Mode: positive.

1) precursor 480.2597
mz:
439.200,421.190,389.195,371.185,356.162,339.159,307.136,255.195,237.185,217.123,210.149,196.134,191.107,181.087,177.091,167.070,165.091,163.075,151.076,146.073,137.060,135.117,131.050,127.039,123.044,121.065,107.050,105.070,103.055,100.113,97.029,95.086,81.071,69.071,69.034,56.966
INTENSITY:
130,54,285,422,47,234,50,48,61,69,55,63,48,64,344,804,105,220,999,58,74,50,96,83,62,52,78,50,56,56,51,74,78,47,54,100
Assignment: Best ion formula, uncertain: C25H38NO8+. CE 27.5.
Peak formulas, by exact mass: 69.034 C4H5O+ | 69.071 C5H9+ | 81.071 C6H9+ | 95.086 C7H11+ | 97.029 C5H5O2+ | 103.055 C8H7+ | 105.070 C8H9+ | 107.050 C7H7O+ | 121.065 C8H9O+ | 123.044 C7H7O2+ | 127.039 C6H7O3+ | 131.050 C9H7O+ | 135.117 C10H15+ | 137.060 C8H9O2+ | 151.076 C9H11O2+ | 163.075 C10H11O2+ | 165.091 C10H13O2+ | 167.070 C9H11O3+ | 177.091 C11H13O2+ | 181.087 C10H13O3+ | 191.107 C12H15O2+ | 196.134 C11H18NO2+ | 210.149 C12H20NO2+ | 217.123 C14H17O2+ | 237.185 C15H25O2+ | 371.185 C22H27O5+ (loss of C3H11NO3) | 389.195 C22H29O6+ (loss of C3H9NO2)

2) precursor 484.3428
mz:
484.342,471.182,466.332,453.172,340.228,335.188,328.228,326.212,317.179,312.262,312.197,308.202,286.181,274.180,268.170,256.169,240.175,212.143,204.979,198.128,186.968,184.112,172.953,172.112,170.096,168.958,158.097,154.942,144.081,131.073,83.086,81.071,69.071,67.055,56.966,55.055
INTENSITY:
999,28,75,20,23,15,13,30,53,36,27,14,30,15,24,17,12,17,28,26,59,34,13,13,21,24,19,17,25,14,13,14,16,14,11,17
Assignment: Best ion formula, uncertain: C30H46NO4+. CE 27.5.
Peak formulas, by exact mass: 55.055 C4H7+ | 67.055 C5H7+ | 69.071 C5H9+ | 81.071 C6H9+ | 83.086 C6H11+ | 131.073 C9H9N+• | 144.081 C10H10N+ | 158.097 C11H12N+ | 170.096 C12H12N+ | 172.112 C12H14N+ | 184.112 C13H14N+ | 198.128 C14H16N+ | 212.143 C15H18N+ | 240.175 C17H22N+ | 256.169 C17H22NO+ | 268.170 C18H22NO+ | 274.180 C17H24NO2+ | 286.181 C18H24NO2+ (loss of C12H22O2) | 308.202 C21H26NO+ (loss of C9H20O3) | 326.212 C21H28NO2+ (loss of C9H18O2) | 328.228 C21H30NO2+ (loss of C9H16O2) | 340.228 C22H30NO2+ (loss of C8H16O2) | 466.332 C30H44NO3+ (loss of H2O) | 484.342 precursor

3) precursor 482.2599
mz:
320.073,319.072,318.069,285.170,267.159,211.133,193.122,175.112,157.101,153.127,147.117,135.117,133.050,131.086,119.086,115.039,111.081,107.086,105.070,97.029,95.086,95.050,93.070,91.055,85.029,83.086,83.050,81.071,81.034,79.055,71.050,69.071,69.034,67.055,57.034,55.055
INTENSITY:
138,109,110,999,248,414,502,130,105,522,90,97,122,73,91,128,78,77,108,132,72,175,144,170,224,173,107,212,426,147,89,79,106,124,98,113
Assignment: Ion C21H40NO11+, likely [M+NH4]+ of C21H36O11; structure open. CE 27.5.
Peak formulas, by exact mass: 55.055 C4H7+ | 57.034 C3H5O+ | 67.055 C5H7+ | 69.034 C4H5O+ | 69.071 C5H9+ | 71.050 C4H7O+ | 79.055 C6H7+ | 81.034 C5H5O+ | 81.071 C6H9+ | 83.050 C5H7O+ | 83.086 C6H11+ | 85.029 C4H5O2+ | 91.055 C7H7+ | 93.070 C7H9+ | 95.050 C6H7O+ | 95.086 C7H11+ | 97.029 C5H5O2+ | 105.070 C8H9+ | 107.086 C8H11+ | 111.081 C7H11O+ | 115.039 C5H7O3+ | 119.086 C9H11+ | 131.086 C10H11+ | 133.050 C5H9O4+ | 135.117 C10H15+ | 147.117 C11H15+ | 153.127 C10H17O+ | 157.101 C12H13+ | 175.112 C12H15O+ | 193.122 C12H17O2+ | 211.133 C12H19O3+ | 285.170 C15H25O5+ (loss of C6H15NO6)

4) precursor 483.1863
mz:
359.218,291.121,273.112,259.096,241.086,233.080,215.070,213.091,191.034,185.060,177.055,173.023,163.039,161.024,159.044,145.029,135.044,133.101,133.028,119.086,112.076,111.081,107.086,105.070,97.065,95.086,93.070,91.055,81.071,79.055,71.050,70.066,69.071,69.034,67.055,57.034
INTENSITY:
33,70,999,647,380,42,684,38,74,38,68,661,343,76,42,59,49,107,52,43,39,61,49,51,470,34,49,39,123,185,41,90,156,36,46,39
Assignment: Ion C23H31O11+, likely [M+H]+ of C23H30O11; structure open. CE 27.5.
Peak formulas, by exact mass: 67.055 C5H7+ | 69.071 C5H9+ | 71.050 C4H7O+ | 79.055 C6H7+ | 81.071 C6H9+ | 93.070 C7H9+ | 97.065 C6H9O+ | 105.070 C8H9+ | 107.086 C8H11+ | 111.081 C7H11O+ | 119.086 C9H11+ | 133.028 C8H5O2+ | 133.101 C10H13+ | 135.044 C8H7O2+ | 145.029 C9H5O2+ | 159.044 C10H7O2+ | 161.024 C9H5O3+ | 163.039 C9H7O3+ | 177.055 C10H9O3+ | 191.034 C10H7O4+ | 215.070 C13H11O3+ | 233.080 C13H13O4+ | 241.086 C15H13O3+ | 259.096 C15H15O4+ | 273.112 C16H17O4+

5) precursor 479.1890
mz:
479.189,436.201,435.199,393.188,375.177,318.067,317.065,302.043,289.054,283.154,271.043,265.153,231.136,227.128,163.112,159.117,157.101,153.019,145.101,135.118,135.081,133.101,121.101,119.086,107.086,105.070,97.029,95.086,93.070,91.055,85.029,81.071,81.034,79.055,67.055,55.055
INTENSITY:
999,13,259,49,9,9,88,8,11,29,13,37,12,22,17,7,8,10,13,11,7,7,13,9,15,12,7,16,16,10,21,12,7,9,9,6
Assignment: Best ion formula, uncertain: C22H32NaO10+. CE 27.5.
Peak formulas, by exact mass: 81.071 C6H9+ | 85.029 C4H5O2+ | 93.070 C7H9+ | 95.086 C7H11+ | 105.070 C8H9+ | 107.086 C8H11+ | 121.101 C9H13+ | 135.118 C10H15+ | 145.101 C11H13+ | 163.112 C11H15O+ | 227.128 C12H19O4+ | 231.136 C13H20NaO2+ | 271.043 C9H12NaO8+ | 283.154 C15H23O5+ (loss of C7H9NaO5) | 289.054 C9H14NaO9+ (loss of C13H18O) | 393.188 C19H30NaO7+ (loss of C3H2O3) | 435.199 C21H32NaO8+ (loss of CO2) | 479.189 precursor

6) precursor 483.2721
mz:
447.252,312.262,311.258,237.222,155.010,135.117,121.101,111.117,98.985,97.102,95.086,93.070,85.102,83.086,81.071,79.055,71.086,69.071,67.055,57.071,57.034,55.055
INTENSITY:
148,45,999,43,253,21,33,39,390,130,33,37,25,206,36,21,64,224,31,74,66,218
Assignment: Ion C22H44O9P+, likely [M+H]+ of C22H43O9P; structure open. CE 27.5.
Peak formulas, by exact mass: 55.055 C4H7+ | 57.034 C3H5O+ | 57.071 C4H9+ | 69.071 C5H9+ | 71.086 C5H11+ | 83.086 C6H11+ | 97.102 C7H13+ | 98.985 H4O4P+ | 155.010 C3H8O5P+ | 237.222 C16H29O+ | 311.258 C19H35O3+ (loss of C3H9O6P) | 447.252 C22H40O7P+ (loss of 2 H2O)

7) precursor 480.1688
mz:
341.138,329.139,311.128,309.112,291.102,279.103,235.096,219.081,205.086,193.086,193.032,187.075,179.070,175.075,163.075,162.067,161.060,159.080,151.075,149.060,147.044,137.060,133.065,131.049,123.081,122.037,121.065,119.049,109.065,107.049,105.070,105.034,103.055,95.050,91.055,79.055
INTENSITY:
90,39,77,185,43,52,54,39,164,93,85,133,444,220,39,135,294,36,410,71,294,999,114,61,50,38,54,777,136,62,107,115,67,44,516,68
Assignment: Best ion formula, uncertain: C23H30NO8S+. CE 27.5.
Peak formulas, by exact mass: 79.055 C6H7+ | 91.055 C7H7+ | 95.050 C6H7O+ | 103.055 C8H7+ | 105.034 C7H5O+ | 105.070 C8H9+ | 107.049 C7H7O+ | 109.065 C7H9O+ | 119.049 C8H7O+ | 121.065 C8H9O+ | 123.081 C8H11O+ | 131.049 C9H7O+ | 133.065 C9H9O+ | 137.060 C8H9O2+ | 147.044 C9H7O2+ | 149.060 C9H9O2+ | 151.075 C9H11O2+ | 161.060 C10H9O2+ | 162.067 C10H10O2+• | 175.075 C11H11O2+ | 179.070 C10H11O3+ | 187.075 C12H11O2+ | 193.032 C10H9O2S+ | 193.086 C11H13O3+ | 205.086 C12H13O3+ | 235.096 C13H15O4+ | 279.103 C18H15O3+ | 309.112 C19H17O4+ (loss of C4H13NO4S) | 311.128 C19H19O4+ (loss of C4H11NO4S) | 341.138 C20H21O5+ (loss of C3H9NO3S)

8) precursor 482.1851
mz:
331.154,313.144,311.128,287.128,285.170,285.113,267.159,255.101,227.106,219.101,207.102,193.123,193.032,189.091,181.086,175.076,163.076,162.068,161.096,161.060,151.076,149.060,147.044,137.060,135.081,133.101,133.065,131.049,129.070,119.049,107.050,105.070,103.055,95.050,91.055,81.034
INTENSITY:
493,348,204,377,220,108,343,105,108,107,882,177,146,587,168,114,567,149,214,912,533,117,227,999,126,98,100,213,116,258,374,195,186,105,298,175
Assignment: Best ion formula, uncertain: C23H32NO8S+. CE 27.5.
Peak formulas, by exact mass: 81.034 C5H5O+ | 91.055 C7H7+ | 95.050 C6H7O+ | 103.055 C8H7+ | 105.070 C8H9+ | 107.050 C7H7O+ | 119.049 C8H7O+ | 129.070 C10H9+ | 131.049 C9H7O+ | 133.065 C9H9O+ | 133.101 C10H13+ | 135.081 C9H11O+ | 137.060 C8H9O2+ | 147.044 C9H7O2+ | 149.060 C9H9O2+ | 151.076 C9H11O2+ | 161.060 C10H9O2+ | 161.096 C11H13O+ | 162.068 C10H10O2+• | 163.076 C10H11O2+ | 175.076 C11H11O2+ | 181.086 C10H13O3+ | 189.091 C12H13O2+ | 193.032 C10H9O2S+ | 193.123 C12H17O2+ | 207.102 C12H15O3+ | 219.101 C13H15O3+ | 227.106 C15H15O2+ | 267.159 C15H23O4+ | 285.113 C17H17O4+ (loss of C6H15NO4S) | 285.170 C15H25O5+ (loss of C8H7NO3S) | 287.128 C17H19O4+ (loss of C6H13NO4S) | 311.128 C19H19O4+ (loss of C4H13NO4S) | 313.144 C19H21O4+ (loss of C4H11NO4S) | 331.154 C19H23O5+ (loss of C4H9NO3S)

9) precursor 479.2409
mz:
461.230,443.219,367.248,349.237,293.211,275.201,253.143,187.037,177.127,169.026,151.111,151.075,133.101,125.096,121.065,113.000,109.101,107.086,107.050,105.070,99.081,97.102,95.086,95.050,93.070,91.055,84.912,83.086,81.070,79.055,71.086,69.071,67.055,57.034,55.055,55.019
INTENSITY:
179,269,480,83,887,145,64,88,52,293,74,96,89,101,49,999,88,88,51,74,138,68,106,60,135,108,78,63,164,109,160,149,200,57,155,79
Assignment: Losses from the precursor: H2O to 461.230, 2 H2O to 443.219. Tentative formulas, best first: C22H40O9P+ 0.79; C27H36NaO6+ 0.18. If right, neutral C22H39O9P, [M+H]+. Under C22H40O9P+: fragments: 461.230 C22H38O8P+, 443.219 C22H36O7P+, 367.248 C21H35O5+, 349.237 C21H33O4+, 293.211 C18H29O3+, 275.201 C18H27O2+, 253.143 C14H21O4+, 187.037 C4H12O6P+, 177.127 C12H17O+, 169.026 C4H10O5P+, 151.111 C10H15O+, 151.075 C9H11O2+, 133.101 C10H13+, 125.096 C8H13O+, 121.065 C8H9O+, 113.000 CH6O4P+, 109.101 C8H13+, 107.086 C8H11+, 107.050 C7H7O+, 105.070 C8H9+, 99.081 C6H11O+, 97.102 C7H13+, 95.086 C7H11+, 95.050 C6H7O+, 93.070 C7H9+, 91.055 C7H7+, 83.086 C6H11+, 81.070 C6H9+, 79.055 C6H7+, 71.086 C5H11+, 69.071 C5H9+, 67.055 C5H7+, 57.034 C3H5O+, 55.055 C4H7+, 55.019 C3H3O+. CE 27.5.

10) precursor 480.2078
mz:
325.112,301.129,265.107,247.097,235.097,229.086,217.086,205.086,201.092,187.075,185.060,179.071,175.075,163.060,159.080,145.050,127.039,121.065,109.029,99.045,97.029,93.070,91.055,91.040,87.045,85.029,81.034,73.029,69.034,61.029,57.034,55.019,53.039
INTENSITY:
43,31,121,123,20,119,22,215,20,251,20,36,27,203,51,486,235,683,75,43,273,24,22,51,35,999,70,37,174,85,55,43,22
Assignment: [M+NH4]+ of C20H30O12; a weak lead is OCC1OC(OCCc2ccc(OC3OC(CO)C(O)C(O)C3O)cc2)C(O)C(O)C1O or something close to it. CE 27.5.
Peak formulas, by exact mass: 55.019 C3H3O+ | 57.034 C3H5O+ | 61.029 C2H5O2+ | 69.034 C4H5O+ | 81.034 C5H5O+ | 85.029 C4H5O2+ | 91.040 C3H7O3+ | 97.029 C5H5O2+ | 99.045 C5H7O2+ | 109.029 C6H5O2+ | 121.065 C8H9O+ | 127.039 C6H7O3+ | 145.050 C6H9O4+ | 159.080 C11H11O+ | 163.060 C6H11O5+ | 187.075 C12H11O2+ | 205.086 C12H13O3+ | 229.086 C14H13O3+ | 247.097 C14H15O4+

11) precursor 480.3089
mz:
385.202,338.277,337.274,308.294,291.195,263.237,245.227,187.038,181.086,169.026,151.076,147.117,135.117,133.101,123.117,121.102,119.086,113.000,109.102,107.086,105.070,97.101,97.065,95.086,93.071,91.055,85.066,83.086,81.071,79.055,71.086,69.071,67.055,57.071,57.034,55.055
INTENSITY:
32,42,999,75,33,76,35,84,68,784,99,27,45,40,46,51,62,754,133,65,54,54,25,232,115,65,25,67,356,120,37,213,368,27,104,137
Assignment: Ion C23H47NO7P+, likely [M+NH4]+ of C23H43O7P; structure open. Likely class: Glycerophospholipids. CE 27.5.
Peak formulas, by exact mass: 55.055 C4H7+ | 57.034 C3H5O+ | 67.055 C5H7+ | 69.071 C5H9+ | 79.055 C6H7+ | 81.071 C6H9+ | 83.086 C6H11+ | 91.055 C7H7+ | 93.071 C7H9+ | 95.086 C7H11+ | 97.101 C7H13+ | 105.070 C8H9+ | 107.086 C8H11+ | 109.102 C8H13+ | 113.000 CH6O4P+ | 119.086 C9H11+ | 121.102 C9H13+ | 123.117 C9H15+ | 133.101 C10H13+ | 135.117 C10H15+ | 151.076 C9H11O2+ | 169.026 C4H10O5P+ | 181.086 C10H13O3+ | 187.038 C4H12O6P+ | 263.237 C18H31O+ | 337.274 C21H37O3+ (loss of C2H10NO4P)
Chance of each structure for C23H43O7P [M+NH4]+: CCCCCC=CCC=CCCCCCCCC(=O)OCC(O)COP(=O)(O)OCC: 14% | CCCCCC=CCC=CCCCCCCCC(=O)OCC(O)COP(=O)(OC)OC (in silico): 6% | CCCCCCC=CCC=CCCCCCCCC(=O)OCC(O)COP(=O)(O)OC (in silico): 4% | none of these: 76%

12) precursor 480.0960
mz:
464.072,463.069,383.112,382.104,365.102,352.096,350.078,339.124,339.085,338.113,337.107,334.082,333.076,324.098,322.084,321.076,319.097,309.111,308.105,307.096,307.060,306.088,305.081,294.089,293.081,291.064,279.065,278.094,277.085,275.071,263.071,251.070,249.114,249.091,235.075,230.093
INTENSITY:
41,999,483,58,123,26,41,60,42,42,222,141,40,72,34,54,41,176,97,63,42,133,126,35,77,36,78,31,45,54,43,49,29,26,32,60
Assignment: Best ion formula, uncertain: C21H22NO10S+. CE 27.5.
Peak formulas, by exact mass: 251.070 C16H11O3+ | 263.071 C17H11O3+ | 275.071 C18H11O3+ | 279.065 C17H11O4+ | 293.081 C18H13O4+ (loss of C3H9NO6S) | 305.081 C19H13O4+ (loss of C2H9NO6S) | 307.060 C18H11O5+ (loss of C3H11NO5S) | 307.096 C19H15O4+ (loss of C2H7NO6S) | 319.097 C20H15O4+ (loss of CH7NO6S) | 321.076 C19H13O5+ (loss of C2H9NO5S) | 333.076 C20H13O5+ (loss of CH9NO5S) | 337.107 C20H17O5+ (loss of CH5NO5S) | 339.124 C20H19O5+ (loss of CH3NO5S) | 383.112 C21H19O7+ (loss of H3NO3S) | 463.069 C21H19O10S+ (loss of NH3)

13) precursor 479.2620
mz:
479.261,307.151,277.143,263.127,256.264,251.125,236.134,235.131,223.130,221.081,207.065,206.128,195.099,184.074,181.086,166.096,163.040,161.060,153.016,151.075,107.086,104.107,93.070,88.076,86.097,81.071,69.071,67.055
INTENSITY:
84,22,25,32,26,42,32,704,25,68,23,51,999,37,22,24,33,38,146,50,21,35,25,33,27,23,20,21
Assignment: Best ion formula, uncertain: C24H40NaO8+. CE 27.5.
Peak formulas, by exact mass: 151.075 C9H11O2+ | 153.016 C5H6NaO4+ | 195.099 C9H16NaO3+ | 221.081 C12H13O4+ | 235.131 C12H20NaO3+ | 251.125 C12H20NaO4+ | 479.261 precursor

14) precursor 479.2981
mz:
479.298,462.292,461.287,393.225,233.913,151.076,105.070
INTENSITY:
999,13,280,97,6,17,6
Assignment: Losses from the precursor: H2O to 461.287. Tentative formulas, best first: C25H44NaO7+ 0.75; C31H43O2S+ 0.20. If right, neutral C25H44O7, [M+Na]+. Under C25H44NaO7+: fragment formulas: 461.287 C25H42NaO6+, 393.225 C20H34NaO6+, 151.076 C9H11O2+. CE 27.5.

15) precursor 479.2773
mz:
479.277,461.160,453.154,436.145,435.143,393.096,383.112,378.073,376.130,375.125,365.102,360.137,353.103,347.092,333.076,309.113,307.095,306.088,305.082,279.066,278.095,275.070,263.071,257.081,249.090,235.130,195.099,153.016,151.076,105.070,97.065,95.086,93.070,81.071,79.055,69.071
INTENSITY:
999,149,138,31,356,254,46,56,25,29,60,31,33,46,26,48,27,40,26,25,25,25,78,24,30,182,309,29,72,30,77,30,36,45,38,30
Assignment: Small ions: 151.076 C9H11O2+, 105.070 C8H9+, 97.065 C6H9O+, 95.086 C7H11+, 93.070 C7H9+, 79.055 C6H7+. CE 27.5.

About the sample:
Species named by the depositors: Rostellularia procumbens
Instrument: Q Exactive
Dataset: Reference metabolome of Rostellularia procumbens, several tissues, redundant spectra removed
